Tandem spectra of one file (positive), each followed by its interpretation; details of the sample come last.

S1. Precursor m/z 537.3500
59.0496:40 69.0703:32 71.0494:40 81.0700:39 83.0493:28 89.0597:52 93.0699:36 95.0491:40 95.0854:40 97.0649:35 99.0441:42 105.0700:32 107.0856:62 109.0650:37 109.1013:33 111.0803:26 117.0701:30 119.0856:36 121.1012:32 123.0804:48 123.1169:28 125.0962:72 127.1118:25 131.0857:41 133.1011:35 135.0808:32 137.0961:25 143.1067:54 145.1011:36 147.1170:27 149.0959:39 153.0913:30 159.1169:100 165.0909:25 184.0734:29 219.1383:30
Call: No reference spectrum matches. No formula scored well. Fragments with one fitting formula: 159.1169 C12H15+, 147.1170 C11H15+, 145.1011 C11H13+, 133.1011 C10H13+, 131.0857 C10H11+, 123.1169 C9H15+, 121.1012 C9H13+, 119.0856 C9H11+, 117.0701 C9H9+, 109.1013 C8H13+, 107.0856 C8H11+, 105.0700 C8H9+, 95.0854 C7H11+, 93.0699 C7H9+, 89.0597 C4H9O2+, 81.0700 C6H9+, 69.0703 C5H9+, 59.0496 C3H7O+. Commonly read as 89.0597 (polyethylene glycol unit), though other structures fit. RT = 207 s

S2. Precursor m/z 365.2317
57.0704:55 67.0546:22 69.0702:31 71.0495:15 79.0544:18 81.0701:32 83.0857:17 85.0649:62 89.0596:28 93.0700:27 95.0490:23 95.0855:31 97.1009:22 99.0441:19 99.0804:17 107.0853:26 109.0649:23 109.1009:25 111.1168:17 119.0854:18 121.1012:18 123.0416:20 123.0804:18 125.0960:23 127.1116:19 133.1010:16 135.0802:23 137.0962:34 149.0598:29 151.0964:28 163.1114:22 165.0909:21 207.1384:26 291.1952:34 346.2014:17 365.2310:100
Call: The ion is C21H33O5+. This scan alone may not settle the call. Estimated probability 0.96. RT = 207 s.
Peaks: 57.0704 C4H9+; 67.0546 C5H7+; 69.0702 C5H9+; 71.0495 C4H7O+; 79.0544 C6H7+; 81.0701 C6H9+; 83.0857 C6H11+; 85.0649 C5H9O+; 93.0700 C7H9+; 95.0490 C6H7O+; 95.0855 C7H11+; 97.1009 C7H13+; 99.0441 C5H7O2+; 99.0804 C6H11O+; 107.0853 C8H11+; 109.0649 C7H9O+; 109.1009 C8H13+; 111.1168 C8H15+; 119.0854 C9H11+; 121.1012 C9H13+; 123.0804 C8H11O+; 125.0960 C8H13O+; 127.1116 C8H15O+; 133.1010 C10H13+; 135.0802 C9H11O+; 137.0962 C9H13O+; 149.0598 C9H9O2+; 151.0964 C6H15O4+; 163.1114 C11H15O+; 165.0909 C10H13O2+; 207.1384 C13H19O2+; 291.1952 C18H27O3+ (loss of C3H6O2); 365.2310 C21H33O5+ precursor

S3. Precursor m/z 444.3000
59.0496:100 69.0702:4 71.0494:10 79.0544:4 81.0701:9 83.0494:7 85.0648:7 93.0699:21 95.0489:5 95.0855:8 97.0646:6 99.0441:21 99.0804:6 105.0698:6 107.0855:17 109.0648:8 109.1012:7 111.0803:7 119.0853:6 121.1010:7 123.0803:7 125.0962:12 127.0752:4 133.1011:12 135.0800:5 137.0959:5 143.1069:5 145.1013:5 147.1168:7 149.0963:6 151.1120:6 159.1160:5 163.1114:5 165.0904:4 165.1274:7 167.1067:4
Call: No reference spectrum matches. Candidate ion formulas, none certain: C29H38N3O+, score 0.25. Fragments with one fitting formula: 147.1168 C11H15+, 145.1013 C11H13+, 133.1011 C10H13+, 121.1010 C9H13+, 119.0853 C9H11+, 109.1012 C8H13+, 107.0855 C8H11+, 105.0698 C8H9+, 95.0855 C7H11+, 93.0699 C7H9+, 81.0701 C6H9+, 59.0496 C3H7O+. RT = 207 s

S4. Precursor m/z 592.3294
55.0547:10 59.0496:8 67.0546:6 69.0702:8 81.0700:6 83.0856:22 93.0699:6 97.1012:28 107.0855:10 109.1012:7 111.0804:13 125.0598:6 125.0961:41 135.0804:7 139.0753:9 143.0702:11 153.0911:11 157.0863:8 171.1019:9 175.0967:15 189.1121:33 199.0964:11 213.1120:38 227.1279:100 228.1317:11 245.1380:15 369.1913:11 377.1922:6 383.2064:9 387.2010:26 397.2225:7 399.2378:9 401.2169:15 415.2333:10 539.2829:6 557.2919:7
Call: Best ion formula, uncertain: C28H50NO12+. RT = 206 s.
Peaks: 55.0547 C4H7+; 59.0496 C3H7O+; 67.0546 C5H7+; 69.0702 C5H9+; 81.0700 C6H9+; 83.0856 C6H11+; 93.0699 C7H9+; 97.1012 C7H13+; 107.0855 C8H11+; 109.1012 C8H13+; 111.0804 C7H11O+; 125.0598 C7H9O2+; 125.0961 C8H13O+; 135.0804 C9H11O+; 139.0753 C8H11O2+; 143.0702 C7H11O3+; 153.0911 C9H13O2+; 157.0863 C8H13O3+; 171.1019 C9H15O3+; 175.0967 C8H15O4+; 189.1121 C9H17O4+; 199.0964 C10H15O4+; 213.1120 C11H17O4+; 227.1279 C12H19O4+; 245.1380 C12H21O5+; 369.1913 C19H29O7+; 383.2064 C20H31O7+; 387.2010 C19H31O8+; 397.2225 C21H33O7+; 399.2378 C21H35O7+; 401.2169 C20H33O8+; 415.2333 C21H35O8+; 539.2829 C28H43O10+ (loss of 2 H2O + NH3); 557.2919 C28H45O11+ (loss of H2O + NH3)

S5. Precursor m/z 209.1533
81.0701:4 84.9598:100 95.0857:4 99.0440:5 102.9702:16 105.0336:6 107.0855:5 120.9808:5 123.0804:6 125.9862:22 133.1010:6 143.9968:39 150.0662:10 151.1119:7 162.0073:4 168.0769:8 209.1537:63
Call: C13H21O2+; most likely C13H20O2 as [M+H]+. No structure assigned. Some main peaks are unassigned, so the spectrum may be mixed. RT = 208 s

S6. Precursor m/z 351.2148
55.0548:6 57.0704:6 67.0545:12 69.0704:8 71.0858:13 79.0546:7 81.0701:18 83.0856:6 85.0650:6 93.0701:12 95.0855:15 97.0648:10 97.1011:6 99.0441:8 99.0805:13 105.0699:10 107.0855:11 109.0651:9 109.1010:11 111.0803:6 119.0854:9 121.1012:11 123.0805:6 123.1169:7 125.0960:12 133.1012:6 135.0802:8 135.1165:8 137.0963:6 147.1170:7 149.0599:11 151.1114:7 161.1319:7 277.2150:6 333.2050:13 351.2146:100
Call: C18H32NaO5+; most likely C18H32O5 as [M+Na]+. No structure assigned. Estimated probability 0.78. RT = 206 s.
Peaks: 55.0548 C4H7+; 57.0704 C4H9+; 67.0545 C5H7+; 69.0704 C5H9+; 71.0858 C5H11+; 79.0546 C6H7+; 81.0701 C6H9+; 83.0856 C6H11+; 85.0650 C5H9O+; 93.0701 C7H9+; 95.0855 C7H11+; 97.0648 C6H9O+; 97.1011 C7H13+; 99.0441 C5H7O2+; 99.0805 C6H11O+; 105.0699 C8H9+; 107.0855 C8H11+; 109.0651 C7H9O+; 109.1010 C8H13+; 111.0803 C7H11O+; 119.0854 C9H11+; 121.1012 C9H13+; 123.0805 C8H11O+; 123.1169 C9H15+; 125.0960 C8H13O+; 133.1012 C10H13+; 135.0802 C9H11O+; 135.1165 C10H15+; 137.0963 C9H13O+; 147.1170 C11H15+; 149.0599 C9H9O2+; 151.1114 C10H15O+; 161.1319 C12H17+; 277.2150 C16H30NaO2+ (loss of C2H2O3); 333.2050 C18H30NaO4+ (loss of H2O); 351.2146 C18H32NaO5+ precursor

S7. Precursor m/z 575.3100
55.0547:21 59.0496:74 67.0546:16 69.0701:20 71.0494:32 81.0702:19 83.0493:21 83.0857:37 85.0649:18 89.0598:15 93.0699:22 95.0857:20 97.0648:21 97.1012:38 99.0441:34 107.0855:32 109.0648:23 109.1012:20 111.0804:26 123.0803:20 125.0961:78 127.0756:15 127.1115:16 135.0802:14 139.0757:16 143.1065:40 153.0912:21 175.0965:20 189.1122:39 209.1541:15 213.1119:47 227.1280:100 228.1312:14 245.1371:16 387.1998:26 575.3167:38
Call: Best ion formula, uncertain: C28H47O12+. RT = 206 s.
Peaks: 55.0547 C4H7+; 59.0496 C3H7O+; 67.0546 C5H7+; 69.0701 C5H9+; 71.0494 C4H7O+; 81.0702 C6H9+; 83.0493 C5H7O+; 83.0857 C6H11+; 85.0649 C5H9O+; 89.0598 C4H9O2+; 93.0699 C7H9+; 95.0857 C7H11+; 97.0648 C6H9O+; 97.1012 C7H13+; 99.0441 C5H7O2+; 107.0855 C8H11+; 109.0648 C7H9O+; 109.1012 C8H13+; 111.0804 C7H11O+; 123.0803 C8H11O+; 125.0961 C8H13O+; 127.0756 C7H11O2+; 127.1115 C8H15O+; 135.0802 C9H11O+; 139.0757 C8H11O2+; 143.1065 C8H15O2+; 153.0912 C9H13O2+; 175.0965 C8H15O4+; 189.1122 C9H17O4+; 209.1541 C13H21O2+; 213.1119 C11H17O4+; 227.1280 C12H19O4+; 245.1371 C12H21O5+; 387.1998 C19H31O8+

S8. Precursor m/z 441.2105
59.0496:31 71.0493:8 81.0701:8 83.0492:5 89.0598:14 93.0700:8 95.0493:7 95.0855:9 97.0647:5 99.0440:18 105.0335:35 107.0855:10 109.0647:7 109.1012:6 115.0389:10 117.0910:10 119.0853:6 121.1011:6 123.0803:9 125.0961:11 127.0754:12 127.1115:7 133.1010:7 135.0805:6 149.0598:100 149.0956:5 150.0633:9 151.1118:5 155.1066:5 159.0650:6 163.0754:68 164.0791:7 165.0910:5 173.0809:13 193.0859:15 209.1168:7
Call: Best ion formula, uncertain: C22H33O9+. Estimated probability 0.64. RT = 206 s.
Peaks: 59.0496 C3H7O+; 71.0493 C4H7O+; 81.0701 C6H9+; 83.0492 C5H7O+; 89.0598 C4H9O2+; 93.0700 C7H9+; 95.0493 C6H7O+; 95.0855 C7H11+; 97.0647 C6H9O+; 99.0440 C5H7O2+; 105.0335 C7H5O+; 107.0855 C8H11+; 109.0647 C7H9O+; 109.1012 C8H13+; 115.0389 C5H7O3+; 117.0910 C6H13O2+; 119.0853 C9H11+; 121.1011 C9H13+; 123.0803 C8H11O+; 125.0961 C8H13O+; 127.0754 C7H11O2+; 127.1115 C8H15O+; 133.1010 C10H13+; 135.0805 C9H11O+; 149.0598 C9H9O2+; 149.0956 C10H13O+; 151.1118 C10H15O+; 155.1066 C9H15O2+; 159.0650 C7H11O4+; 163.0754 C10H11O2+; 165.0910 C10H13O2+; 173.0809 C8H13O4+; 193.0859 C11H13O3+; 209.1168 C12H17O3+

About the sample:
Species: Homo sapiens
Mass spectrometer: Q Exactive
Sample metadata: method: C18 reverse phase, positive ESI, Q Exactive; extract: ethanol-water (9:1); time: day 6; material: oral cavity swab
